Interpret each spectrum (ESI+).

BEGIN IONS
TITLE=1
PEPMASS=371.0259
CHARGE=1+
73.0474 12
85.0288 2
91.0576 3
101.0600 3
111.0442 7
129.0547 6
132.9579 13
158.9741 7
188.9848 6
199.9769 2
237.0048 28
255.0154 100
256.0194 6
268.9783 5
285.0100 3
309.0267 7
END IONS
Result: By mass alone: 129.0547 C6H9O3+, 111.0442 C6H7O2+. Formula candidates: C10H12N4NaO8S+ (score 0.17, explains 87%). Observed at 1.8 min.

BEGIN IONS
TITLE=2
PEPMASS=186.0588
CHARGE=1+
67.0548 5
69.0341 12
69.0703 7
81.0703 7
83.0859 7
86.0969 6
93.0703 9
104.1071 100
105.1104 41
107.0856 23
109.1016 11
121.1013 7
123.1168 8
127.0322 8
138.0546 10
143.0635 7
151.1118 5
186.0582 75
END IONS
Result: By mass alone: 107.0856 C8H11+, 93.0703 C7H9+, 83.0859 C6H11+, 81.0703 C6H9+, 69.0703 C5H9+, 69.0341 C4H5O+, 67.0548 C5H7+. Observed at 1.8 min.

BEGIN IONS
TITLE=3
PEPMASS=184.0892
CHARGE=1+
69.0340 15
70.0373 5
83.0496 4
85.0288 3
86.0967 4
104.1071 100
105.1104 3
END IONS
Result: Ion formula C6H15O6+; adduct and structure open. The selected precursor is its M+1 isotope peak. Observed at 1.9 min.

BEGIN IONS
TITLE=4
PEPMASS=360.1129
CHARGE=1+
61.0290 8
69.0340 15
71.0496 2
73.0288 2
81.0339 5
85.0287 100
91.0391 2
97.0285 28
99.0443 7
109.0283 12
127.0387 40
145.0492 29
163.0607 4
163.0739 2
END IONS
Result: Fragments: 127.0387 C6H7O3+, 85.0287 C4H5O2+. Ion C11H22NO12+, likely [M+NH4]+ of C11H18O12; structure open. (p = 0.83). Observed at 1.9 min.

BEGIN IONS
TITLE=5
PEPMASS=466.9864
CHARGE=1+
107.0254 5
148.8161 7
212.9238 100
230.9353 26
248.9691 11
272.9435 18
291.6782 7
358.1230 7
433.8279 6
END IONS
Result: Likely inorganic or metal-containing ion. (p = 0.65). Observed at 2.0 min.

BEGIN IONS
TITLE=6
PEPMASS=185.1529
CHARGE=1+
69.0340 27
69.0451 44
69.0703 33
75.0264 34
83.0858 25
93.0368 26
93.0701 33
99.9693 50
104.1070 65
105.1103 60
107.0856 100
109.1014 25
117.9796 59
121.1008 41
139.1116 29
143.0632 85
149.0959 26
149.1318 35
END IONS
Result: Mass differences fit 2 H2O to 149.1318, C2H6O to 139.1116. Fragments: 149.1318 C11H17+, 121.1008 C9H13+, 107.0856 C8H11+. Ion C11H21O2+, likely [M+H]+ of C11H20O2; structure open. Observed at 2.0 min.

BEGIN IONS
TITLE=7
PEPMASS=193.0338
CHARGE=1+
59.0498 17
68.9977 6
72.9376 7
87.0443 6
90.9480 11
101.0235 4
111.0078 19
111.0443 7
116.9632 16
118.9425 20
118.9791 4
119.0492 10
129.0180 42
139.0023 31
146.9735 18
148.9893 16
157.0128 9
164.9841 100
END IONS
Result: Mass differences fit 3 H2O to 139.0023, CH2O2 + H2O to 129.0180. Main product ions: 129.0180 C5H5O4+, 111.0078 C5H3O3+, 59.0498 C3H7O+. [M+H]+ of C6H8O7; best candidate, uncertain: Citric acid, O=C(O)CC(O)(CC(=O)O)C(=O)O. Some main peaks are unassigned, so the spectrum may be mixed. Observed at 2.0 min.

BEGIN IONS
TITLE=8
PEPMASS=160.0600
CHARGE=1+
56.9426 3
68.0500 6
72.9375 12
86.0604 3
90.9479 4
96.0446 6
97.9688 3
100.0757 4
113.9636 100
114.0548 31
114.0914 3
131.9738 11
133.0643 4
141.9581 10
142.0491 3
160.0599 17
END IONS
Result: Mass differences fit CH2O2 to 114.0548. Fragment formulas: 114.0548 C5H8NO2+, 96.0446 C5H6NO+, 68.0500 C4H6N+. Ion formula C6H10NO4+; adduct and structure open. Some main peaks are unassigned, so the spectrum may be mixed. Observed at 2.1 min.

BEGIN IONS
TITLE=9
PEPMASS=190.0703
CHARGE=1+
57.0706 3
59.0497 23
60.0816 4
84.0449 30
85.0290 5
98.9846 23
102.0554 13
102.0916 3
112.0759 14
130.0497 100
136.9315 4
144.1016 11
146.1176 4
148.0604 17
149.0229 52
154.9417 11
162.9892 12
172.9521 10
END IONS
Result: Mass differences fit C2H2O to 148.0604, C2H4O2 to 130.0497. Fragment formulas: 130.0497 C5H8NO3+, 84.0449 C4H6NO+. [M+H]+ of C7H11NO5; best candidate, uncertain: N-acetyl-dl-glutamic acid, CC(=O)NC(CCC(=O)O)C(=O)O. Class: Carboxylic acids and derivatives. (p = 0.54). Observed at 2.1 min.
Ranked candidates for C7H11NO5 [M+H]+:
N-acetyl-dl-glutamic acid, CC(=O)NC(CCC(=O)O)C(=O)O, p=0.54
not listed, p=0.46

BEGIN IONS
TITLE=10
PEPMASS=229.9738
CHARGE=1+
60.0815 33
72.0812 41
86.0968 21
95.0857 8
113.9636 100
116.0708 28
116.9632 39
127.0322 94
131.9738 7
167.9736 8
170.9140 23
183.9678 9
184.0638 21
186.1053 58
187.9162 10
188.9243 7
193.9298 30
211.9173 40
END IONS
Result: Probably not a sample metabolite as such: iron adduct ion, FeC6H8NO5+. (p = 0.66). Observed at 2.2 min.

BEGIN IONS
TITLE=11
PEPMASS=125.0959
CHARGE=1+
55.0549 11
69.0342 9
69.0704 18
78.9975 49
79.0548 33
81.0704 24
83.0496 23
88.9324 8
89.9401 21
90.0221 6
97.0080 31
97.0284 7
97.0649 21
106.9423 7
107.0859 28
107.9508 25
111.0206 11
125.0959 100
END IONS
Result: Mass differences fit H2O to 107.0859, C2H4 to 97.0649, C3H6 to 83.0496, C2H6O to 79.0548. Ion formula C8H13O+; adduct and structure open. This scan alone may not settle the call. (p = 0.98). Observed at 2.2 min.

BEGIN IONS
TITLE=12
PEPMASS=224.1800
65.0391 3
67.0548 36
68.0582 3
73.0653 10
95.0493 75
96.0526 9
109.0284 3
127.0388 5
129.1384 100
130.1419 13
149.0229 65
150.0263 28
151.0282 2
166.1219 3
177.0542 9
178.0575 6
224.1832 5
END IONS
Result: No annotation. Observed at 2.2 min.

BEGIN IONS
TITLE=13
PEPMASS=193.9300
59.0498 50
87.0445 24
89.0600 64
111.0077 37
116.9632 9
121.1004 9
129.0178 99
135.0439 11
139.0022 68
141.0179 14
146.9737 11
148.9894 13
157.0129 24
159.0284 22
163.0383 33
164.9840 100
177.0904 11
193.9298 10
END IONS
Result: Not annotated. Observed at 2.2 min.

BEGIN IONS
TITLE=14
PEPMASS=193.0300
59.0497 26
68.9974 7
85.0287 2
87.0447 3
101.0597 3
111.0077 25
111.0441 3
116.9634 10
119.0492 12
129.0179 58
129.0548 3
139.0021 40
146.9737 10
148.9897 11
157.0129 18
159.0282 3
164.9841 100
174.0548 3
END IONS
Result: By mass alone: 59.0497 C3H7O+. Observed at 2.2 min.

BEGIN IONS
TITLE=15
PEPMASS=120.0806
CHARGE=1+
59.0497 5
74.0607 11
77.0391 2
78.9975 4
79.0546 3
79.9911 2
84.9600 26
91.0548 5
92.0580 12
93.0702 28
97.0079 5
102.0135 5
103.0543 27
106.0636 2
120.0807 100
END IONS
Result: Mass differences fit NH3 to 103.0543, HCN to 93.0702. Peaks explained: 103.0543 C8H7+, 93.0702 C7H9+, 91.0548 C7H7+, 79.0546 C6H7+. Ion formula C8H10N+; adduct and structure open. Possibly formed in the source. Observed at 2.3 min.

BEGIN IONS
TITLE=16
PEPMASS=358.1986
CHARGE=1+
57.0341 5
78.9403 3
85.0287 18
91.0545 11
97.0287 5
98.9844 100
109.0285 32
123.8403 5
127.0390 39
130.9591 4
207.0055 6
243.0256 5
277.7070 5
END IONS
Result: Tentative composition C21H28NO4+. This scan alone may not settle the call. Some main peaks are unassigned, so the spectrum may be mixed. Observed at 2.3 min.

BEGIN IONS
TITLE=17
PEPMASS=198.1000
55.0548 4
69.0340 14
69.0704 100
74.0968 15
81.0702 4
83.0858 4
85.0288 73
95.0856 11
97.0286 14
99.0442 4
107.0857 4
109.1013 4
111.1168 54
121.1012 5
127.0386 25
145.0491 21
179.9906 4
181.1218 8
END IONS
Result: By mass alone: 121.1012 C9H13+, 95.0856 C7H11+, 74.0968 C4H12N+, 69.0704 C5H9+. Observed at 2.3 min.

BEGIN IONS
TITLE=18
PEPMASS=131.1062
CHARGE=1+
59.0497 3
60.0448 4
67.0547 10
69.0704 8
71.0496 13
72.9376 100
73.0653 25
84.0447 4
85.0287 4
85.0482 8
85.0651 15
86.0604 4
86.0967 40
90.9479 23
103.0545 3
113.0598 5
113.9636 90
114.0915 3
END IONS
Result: Mass differences fit C2H6O to 85.0651. By mass alone: 86.0967 C5H12N+, 85.0651 C5H9O+, 73.0653 C4H9O+, 71.0496 C4H7O+, 69.0704 C5H9+. Possible markers: 86.0967 (leucine or isoleucine immonium). Observed at 2.3 min.

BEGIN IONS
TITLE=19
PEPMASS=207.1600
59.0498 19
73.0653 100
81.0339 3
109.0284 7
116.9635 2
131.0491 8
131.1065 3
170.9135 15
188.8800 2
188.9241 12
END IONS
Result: By mass alone: 73.0653 C4H9O+, 59.0498 C3H7O+. Observed at 2.4 min.

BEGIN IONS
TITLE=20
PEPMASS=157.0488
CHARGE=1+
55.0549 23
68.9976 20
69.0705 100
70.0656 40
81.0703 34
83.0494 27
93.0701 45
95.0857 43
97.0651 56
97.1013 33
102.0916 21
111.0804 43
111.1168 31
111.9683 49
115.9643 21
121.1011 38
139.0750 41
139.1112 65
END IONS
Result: Mass differences fit C2H2O3 to 83.0494. By mass alone: 97.0651 C6H9O+, 83.0494 C5H7O+, 81.0703 C6H9+, 69.0705 C5H9+, 55.0549 C4H7+. Observed at 2.4 min.

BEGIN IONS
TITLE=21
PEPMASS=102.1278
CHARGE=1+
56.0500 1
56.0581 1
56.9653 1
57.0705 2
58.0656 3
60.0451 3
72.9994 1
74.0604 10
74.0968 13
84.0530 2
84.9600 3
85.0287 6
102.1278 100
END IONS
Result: Mass differences fit C2H4 to 74.0968, C2H7N to 57.0705. Assigned ions: 74.0968 C4H12N+, 58.0656 C3H8N+, 57.0705 C4H9+. Ion C6H16N+, likely [M+H]+ of C6H15N; structure open. Observed at 2.4 min.

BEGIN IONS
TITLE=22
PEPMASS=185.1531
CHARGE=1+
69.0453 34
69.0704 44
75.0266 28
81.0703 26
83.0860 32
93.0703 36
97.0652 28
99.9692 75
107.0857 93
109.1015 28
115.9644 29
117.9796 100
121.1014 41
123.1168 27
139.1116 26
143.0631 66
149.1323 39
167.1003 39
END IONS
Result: Mass differences fit 2 H2O to 149.1323, C2H6O to 139.1116. Peaks explained: 149.1323 C11H17+, 121.1014 C9H13+, 107.0857 C8H11+, 93.0703 C7H9+, 83.0860 C6H11+, 69.0704 C5H9+. Ion C11H21O2+, likely [M+H]+ of C11H20O2; structure open. (p = 0.95). Observed at 2.4 min.

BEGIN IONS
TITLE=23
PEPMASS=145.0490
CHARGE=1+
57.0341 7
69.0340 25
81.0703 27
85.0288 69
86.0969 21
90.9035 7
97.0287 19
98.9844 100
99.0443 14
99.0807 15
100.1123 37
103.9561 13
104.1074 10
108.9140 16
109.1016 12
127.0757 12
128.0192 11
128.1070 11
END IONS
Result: Mass differences fit CH2O2 to 99.0443, C2H4O2 to 85.0288. By mass alone: 99.0443 C5H7O2+, 97.0287 C5H5O2+, 85.0288 C4H5O2+, 69.0340 C4H5O+, 57.0341 C3H5O+. Observed at 2.5 min.

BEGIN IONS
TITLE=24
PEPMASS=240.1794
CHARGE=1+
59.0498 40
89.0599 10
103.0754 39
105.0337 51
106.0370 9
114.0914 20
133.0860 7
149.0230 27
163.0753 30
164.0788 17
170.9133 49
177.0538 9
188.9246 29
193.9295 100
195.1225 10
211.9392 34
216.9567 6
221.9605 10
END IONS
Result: Main product ions: 103.0754 C5H11O2+, 89.0599 C4H9O2+, 59.0498 C3H7O+. Ion formula C10H26NO5+; adduct and structure open. Some main peaks are unassigned, so the spectrum may be mixed. Observed at 2.6 min.

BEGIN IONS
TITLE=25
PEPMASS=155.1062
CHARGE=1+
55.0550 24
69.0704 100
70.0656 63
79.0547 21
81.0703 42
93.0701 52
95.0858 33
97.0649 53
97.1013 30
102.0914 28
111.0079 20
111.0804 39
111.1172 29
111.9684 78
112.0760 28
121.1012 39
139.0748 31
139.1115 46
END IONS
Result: Mass differences fit CO2 to 111.1172, C2H4O2 to 95.0858. By mass alone: 121.1012 C9H13+, 111.0804 C7H11O+, 97.1013 C7H13+, 97.0649 C6H9O+, 95.0858 C7H11+, 93.0701 C7H9+, 81.0703 C6H9+, 69.0704 C5H9+. Observed at 2.6 min.

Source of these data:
Organisms in the study include: Bacteria, Fungi
Mass spectrometer: Q Exactive Plus
Material: building material coupon swab
Setting: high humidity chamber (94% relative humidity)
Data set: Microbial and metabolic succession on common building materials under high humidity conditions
